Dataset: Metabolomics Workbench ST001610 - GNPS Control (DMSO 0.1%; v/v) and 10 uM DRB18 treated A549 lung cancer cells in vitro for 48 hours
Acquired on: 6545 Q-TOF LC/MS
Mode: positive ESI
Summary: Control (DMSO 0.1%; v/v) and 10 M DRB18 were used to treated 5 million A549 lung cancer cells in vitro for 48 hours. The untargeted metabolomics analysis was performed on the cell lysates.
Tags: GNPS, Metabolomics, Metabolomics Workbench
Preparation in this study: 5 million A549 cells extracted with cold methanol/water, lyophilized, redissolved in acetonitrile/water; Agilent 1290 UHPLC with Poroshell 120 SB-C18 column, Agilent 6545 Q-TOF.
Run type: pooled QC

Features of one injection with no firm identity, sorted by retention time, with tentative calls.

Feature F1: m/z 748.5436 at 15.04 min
89.0592 999 C4H9O2+
133.0854 885 C6H13O3+
59.0491 349 C3H7O+
177.1131 319 C8H17O4+
184.0750 245 C12H10NO+
71.0842 243
85.1008 230 C6H13+
117.0910 135 C6H13O2+
115.1124 105 C7H15O+
361.2717 103 C23H37O3+
-> Best ion formula, uncertain: C36H78NO14+. (p = 0.87)

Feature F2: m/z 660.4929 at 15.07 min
89.0591 999 C4H9O2+
133.0859 609 C6H13O3+
177.1114 248 C8H17O4+
71.0848 151 C5H11+
57.0695 124 C4H9+
85.1009 113 C6H13+
87.0437 77 C4H7O2+
117.0922 56
90.0630 54
73.0661 52
-> [M+NH4]+ of C32H66O12; a weak lead is CCCCCCCCCCOCCOCCOCCOCCOCCOCCOCCOCCOCCOCCOCCO or something close to it. Likely class: Organooxygen compounds. (p = 0.59).
Structure candidates for C32H66O12 [M+NH4]+, most likely first: 0.59 CCCCCCCCCCOCCOCCOCCOCCOCCOCCOCCOCCOCCOCCOCCO | 0.41 not listed

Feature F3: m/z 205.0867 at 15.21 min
149.0238 999 C8H5O3+ (*C(=O)c1ccccc1C(=O)O)
57.0694 307 C4H9+ (*CCCC)
150.0265 167
93.0352 73
121.0283 57 C7H5O2+ (*c1ccccc1C(=O)O)
65.0397 22
124.0848 15
58.0710 12
189.1645 11
-> [M+H-H2O]+ of C12H14O4, probably Monobutyl phthalate, CCCCOC(=O)c1ccccc1C(=O)O. Likely class: Benzene and substituted derivatives. (p = 0.80).
Structure candidates for C12H14O4 [M+H-H2O]+, most likely first: 0.80 Monobutyl phthalate, CCCCOC(=O)c1ccccc1C(=O)O | 0.20 not listed

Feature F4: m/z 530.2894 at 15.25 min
103.0385 999 C4H7O3+
389.2702 391 C24H37O4+ (loss of C2H8NO4P)
203.1790 242 C15H23+
81.0706 172 C6H9+
119.0849 168 C9H11+
67.0546 131 C5H7+
390.2735 129
277.2150 120 C18H29O2+
133.1014 120 C10H13+
104.0444 102
-> Best ion formula, uncertain: C26H45NO8P+. (p = 0.61)

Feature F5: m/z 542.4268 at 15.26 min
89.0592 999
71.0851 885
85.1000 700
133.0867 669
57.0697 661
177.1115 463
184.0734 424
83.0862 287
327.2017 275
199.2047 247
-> Fragments with one fitting formula: 133.0867 C6H13O3+, 89.0592 C4H9O2+, 83.0862 C6H11+, 71.0851 C5H11+, 57.0697 C4H9+. Commonly read as 133.0867 (polyethylene glycol unit), 89.0592 (polyethylene glycol unit), though other structures fit. No formula scored well. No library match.

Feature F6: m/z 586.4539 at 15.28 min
133.0861 999 C6H13O3+
89.0594 814 C4H9O2+
85.1008 730 C6H13+
71.0848 455 C5H11+
57.0694 419 C4H9+
177.1127 373 C8H17O4+
83.0852 189 C6H11+
86.1062 156
371.2278 153 C16H35O9+
87.0425 148
-> [M+NH4]+ of C29H60O10; a weak lead is CCCCCCCCCCCOCCOCCOCCOCCOCCOCCOCCOCCOCCO or something close to it. Likely class: Organooxygen compounds. (p = 0.59).
Structure candidates for C29H60O10 [M+NH4]+, most likely first: 0.59 CCCCCCCCCCCOCCOCCOCCOCCOCCOCCOCCOCCOCCO | 0.41 not listed

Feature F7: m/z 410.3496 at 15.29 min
85.0277 999 C4H5O2+
57.0693 539 C4H9+
71.0856 411 C5H11+
60.0805 389
89.0602 374
85.1003 336 C6H13+
83.0854 247 C6H11+
133.0853 220
99.1133 164
353.2710 93
-> Composition C21H48NO6+; not identified further. Likely class: Organooxygen compounds. This scan alone may not settle the call. (p = 0.91)

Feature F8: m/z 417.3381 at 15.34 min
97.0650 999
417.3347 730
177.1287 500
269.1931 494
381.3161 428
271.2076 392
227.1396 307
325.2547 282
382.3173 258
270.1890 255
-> Composition C27H45O3+; not identified further. Much of the strong signal is not assigned to this ion.

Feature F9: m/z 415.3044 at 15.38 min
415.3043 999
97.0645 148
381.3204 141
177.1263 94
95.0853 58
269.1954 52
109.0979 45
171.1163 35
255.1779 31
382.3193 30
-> Composition C21H44NaO6+; not identified further. Another ion of the same compound would help confirm this.

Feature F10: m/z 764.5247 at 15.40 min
627.5353 999 C41H71O4+ (loss of C2H4NO4P)
184.0751 549 C12H10NO+
625.5160 496 C41H69O4+ (loss of C2H6NO4P)
624.4948 431
89.0583 397
133.0854 363
623.5002 345
71.0868 342
341.3103 251
177.1109 243
-> Best ion formula, uncertain: C43H75NO8P+. Likely class: Glycerophospholipids. (p = 0.80)

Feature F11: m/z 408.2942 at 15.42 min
81.0700 999 C6H9+
71.0847 772 C5H11+
136.0424 743 C4H10NO2S+
85.1007 646 C6H13+
57.0697 478 C4H9+
69.0705 394 C5H9+
89.0594 384
109.1001 369 C8H13+
121.1001 348 C9H13+
135.1175 314 C10H15+
-> Best ion formula, uncertain: C24H42NO2S+. (p = 0.65).
Structure candidates for C24H41NO2S [M+H]+, most likely first: 0.07 COC(=O)C(CS)NCC=C(C)CCC=C(C)CCC=C(C)CCC=C(C)C | 0.06 COCCNC(=S)OCC=C(C)CCC=C(C)CCC=C(C)CCC=C(C)C | 0.04 COC(=O)C(N)CSCC=C(C)CCC=C(C)CCC=C(C)CCC=C(C)C | 0.83 not listed

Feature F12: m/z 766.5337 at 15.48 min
133.0860 999 C6H13O3+
89.0601 848 C4H9O2+
627.5370 796
628.5364 357
291.2325 279 C19H31O2+
341.3044 251 C21H41O3+
87.0444 213 C4H7O2+
177.1082 213
184.0753 204 C12H10NO+
71.0858 197 C5H11+
-> Composition C39H76NO13+; not identified further. This scan alone may not settle the call. (p = 0.91)

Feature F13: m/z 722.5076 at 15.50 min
89.0594 999 C4H9O2+
133.0863 863 C6H13O3+
291.2350 333
177.1123 274 C8H17O4+
361.2760 264
71.0849 208 C5H11+
85.0998 204
87.0443 161 C4H7O2+
247.2073 137 C17H27O+
175.0954 98 C8H15O4+
-> Best ion formula, uncertain: C37H72NO12+. (p = 0.86)

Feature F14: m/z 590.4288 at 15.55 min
89.0602 999
133.0862 728
291.2305 349 C19H31O2+
177.1120 280
85.0998 279
71.0857 234 C5H11+
165.0900 147 C10H13O2+
209.1169 143 C12H17O3+
447.2598 126 C22H39O9+ (loss of C9H21N)
273.2194 121 C19H29O+
-> [M+NH4]+ of C31H56O9; a weak lead is CCCCCCCCCc1ccc(OCCOCCOCCOCCOCCOCCOCCOCCO)cc1 or something close to it. Likely class: Phenol ethers. (p = 0.52).
Structure candidates for C31H56O9 [M+NH4]+, most likely first: 0.30 CCCCCCCCCc1ccc(OCCOCCOCCOCCOCCOCCOCCOCCO)cc1 | 0.20 CCCCCCC(C)(C)c1ccc(OCCOCCOCCOCCOCCOCCOCCOCCO)cc1 | 0.50 not listed

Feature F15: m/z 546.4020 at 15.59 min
89.0600 999
133.0854 537
291.2337 374 C19H31O2+
85.1004 335 C6H13+
165.0901 253 C10H13O2+
121.0655 178 C8H9O+
247.2072 152 C17H27O+
209.1158 148 C12H17O3+
177.1149 133
403.2331 111 C20H35O8+ (loss of C9H21N)
-> [M+NH4]+ of C29H52O8; a weak lead is CCCCCCCCCc1ccc(OCCOCCOCCOCCOCCOCCOCCO)cc1 or something close to it. Likely class: Benzene and substituted derivatives. (p = 0.52).
Structure candidates for C29H52O8 [M+NH4]+, most likely first: 0.22 CCCCCCCCCc1ccc(OCCOCCOCCOCCOCCOCCOCCO)cc1 | 0.18 CCCCCCC(C)(C)c1ccc(OCCOCCOCCOCCOCCOCCOCCO)cc1 | 0.60 not listed

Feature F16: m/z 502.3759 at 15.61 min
89.0592 999
133.0846 417
165.0904 263 C10H13O2+
291.2344 257
71.0844 211 C5H11+
359.2033 210
85.1019 209 C6H13+
247.2045 132 C17H27O+
177.1127 109
363.2922 102
-> [M+NH4]+ of C27H48O7; a weak lead is CCCCCCCCCc1ccc(OCCOCCOCCOCCOCCOCCO)cc1 or something close to it. Likely class: Phenol ethers. (p = 0.52).
Structure candidates for C27H48O7 [M+NH4]+, most likely first: 0.41 CCCCCCCCCc1ccc(OCCOCCOCCOCCOCCOCCO)cc1 | 0.15 CCCCCCC(C)(C)c1ccc(OCCOCCOCCOCCOCCOCCO)cc1 | 0.05 CCCCCCCCCc1ccccc1OCCOCCOCCOCCOCCOCCO | 0.39 not listed

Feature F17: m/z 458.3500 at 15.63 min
89.0584 999
133.0862 909
71.0846 883 C5H11+
165.0907 862 C10H13O2+
121.0658 553 C8H9O+
85.1010 463 C6H13+
315.1809 410 C16H27O6+ (loss of C9H21N)
291.2319 319
316.1838 309
87.0411 287
-> Composition C25H48NO6+; not identified further. Likely class: Benzene and substituted derivatives. (p = 1.00)

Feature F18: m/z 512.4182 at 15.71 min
85.1003 999 C6H13+
71.0853 996 C5H11+
89.0592 985 C4H9O2+
57.0693 832 C4H9+
133.0859 787 C6H13O3+
83.0854 583 C6H11+
59.0473 268
175.0950 167
239.1467 161
327.2008 138 C14H31O8+ (loss of C12H27N)
-> [M+NH4]+ of C26H54O8; a weak lead is Dodecylheptaglycol, CCCCCCCCCCCCOCCOCCOCCOCCOCCOCCOCCO or something close to it. Likely class: Organooxygen compounds. (p = 0.50).
Structure candidates for C26H54O8 [M+NH4]+, most likely first: 0.50 Dodecylheptaglycol, CCCCCCCCCCCCOCCOCCOCCOCCOCCOCCOCCO | 0.50 not listed

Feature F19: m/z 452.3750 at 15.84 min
85.0284 999 C4H5O2+
452.3732 597 precursor
60.0803 164 C3H10N+
69.0689 56 C5H9+
83.0844 49
144.0990 41
97.1016 38
81.0674 29
393.2279 28
107.0833 27
-> Composition C27H50NO4+; not identified further. This scan alone may not settle the call. (p = 0.97)

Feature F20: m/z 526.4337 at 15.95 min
89.0596 999
133.0856 824
71.0849 773 C5H11+
57.0693 723 C4H9+
177.1133 465
85.1010 332 C6H13+
87.0433 155 C4H7O2+
113.1303 146
73.0638 122 C4H9O+
327.2007 116 C14H31O8+ (loss of C13H29N)
-> [M+NH4]+ of C27H56O8; a weak lead is CCCCCCCCCCCCCOCCOCCOCCOCCOCCOCCOCCO or something close to it. Likely class: Organooxygen compounds. (p = 0.66).
Structure candidates for C27H56O8 [M+NH4]+, most likely first: 0.66 CCCCCCCCCCCCCOCCOCCOCCOCCOCCOCCOCCO | 0.04 CC(C)CCCCCCCCCCOCCOCCOCCOCCOCCOCCOCCO | 0.30 not listed

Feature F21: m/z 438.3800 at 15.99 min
89.0601 999
71.0853 810 C5H11+
57.0690 778 C4H9+
85.1003 767 C6H13+
133.0853 744
340.3207 437 C21H42NO2+ (loss of C2H10O4)
239.1487 348 C10H23O6+ (loss of C13H29N)
283.2628 154
300.2906 141
341.3198 135
-> Best ion formula, uncertain: C23H52NO6+. (p = 0.87)

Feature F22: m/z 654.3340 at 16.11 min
637.3080 999 C33H51O8P2+ (loss of NH3)
581.2449 900 C29H43O8P2+ (loss of C4H11N)
638.3120 422
582.2446 262
639.3228 210
433.1516 107 C19H31O7P2+
583.2567 91 C29H45O8P2+ (loss of C4H9N)
387.1943 72
525.1826 71 C25H35O8P2+ (loss of C8H19N)
640.3228 44
-> Best ion formula, uncertain: C33H54NO8P2+. This spectrum alone may not be enough to confirm it. (p = 0.58).
Structure candidates for C33H50O8P2 [M+NH4]+, most likely first: 0.30 CC(C)(C)c1ccc(OP2(=O)OCC3(CO2)COP(=O)(Oc2ccc(C(C)(C)C)cc2C(C)(C)C)OC3)c(C(C)(C)C)c1 | 0.70 not listed

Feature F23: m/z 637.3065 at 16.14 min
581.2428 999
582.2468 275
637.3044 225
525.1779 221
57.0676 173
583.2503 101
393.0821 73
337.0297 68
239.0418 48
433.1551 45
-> Losses from the precursor: C4H8 to 581.2428. No formula scored well. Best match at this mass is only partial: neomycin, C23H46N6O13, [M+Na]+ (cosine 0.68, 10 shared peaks).

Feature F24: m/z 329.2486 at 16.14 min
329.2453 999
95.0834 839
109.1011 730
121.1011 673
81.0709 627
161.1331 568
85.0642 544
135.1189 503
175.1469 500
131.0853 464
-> Composition C22H33O2+; not identified further.

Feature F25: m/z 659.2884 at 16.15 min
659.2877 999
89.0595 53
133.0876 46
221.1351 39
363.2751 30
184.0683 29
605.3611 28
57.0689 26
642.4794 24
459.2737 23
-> Fragments with one fitting formula: 89.0595 C4H9O2+, 57.0689 C4H9+. Commonly read as 89.0595 (polyethylene glycol unit), though other structures fit. No formula scored well. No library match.

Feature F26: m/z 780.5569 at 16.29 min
780.5565 999 precursor
184.0754 62 C12H10NO+
135.0854 11
548.5426 7 C36H70NO2+
-> Ion C44H79NO8P+, likely [M+H]+ of C44H78NO8P; structure open. (p = 0.90)

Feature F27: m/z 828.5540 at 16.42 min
184.0736 999
828.5528 370 precursor
645.4857 333
769.4788 320 C43H71NaO8P+ (loss of C3H9N)
146.9821 292 C2H5NaO4P+
86.0963 247 C5H12N+
770.4813 238 C43H72NaO8P+•
646.4911 224 C37H70NNaO4P+ (loss of C9H10O4)
771.4739 67
185.0800 52 C9H13O4+
-> Best ion formula, uncertain: C46H80NNaO8P+. (p = 0.89)

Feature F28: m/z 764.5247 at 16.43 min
184.0724 999 C5H15NO4P+
627.5347 453 C41H71O4+ (loss of C2H4NO4P)
623.5040 334 C41H67O4+ (loss of C2H8NO4P)
164.0079 317
341.3057 289 C21H41O3+
625.5196 202 C41H69O4+ (loss of C2H6NO4P)
86.0982 180
709.4217 162
709.5066 157 C40H72NO7P+•
624.5172 149
-> Best ion formula, uncertain: C43H75NO8P+. Likely class: Glycerophospholipids. (p = 0.86)

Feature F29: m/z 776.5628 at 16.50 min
184.0739 999 C5H15NO4P+
719.4580 175
146.9825 143
86.0950 125
595.4694 114
720.4612 64
385.2742 45 C25H37O3+
69.0702 40
596.4801 33
717.4390 23
-> Best ion formula, uncertain: C45H79NO7P+. Likely class: Glycerophospholipids. (p = 0.63)

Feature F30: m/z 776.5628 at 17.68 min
184.0733 999 C5H15NO4P+
146.9813 204
719.4633 164
595.4716 132
86.0963 130 C5H12N+
596.4684 69
720.4598 46
185.0751 44
721.4677 41
573.4883 35
-> Best ion formula, uncertain: C45H79NO7P+. Likely class: Glycerophospholipids. (p = 0.63)
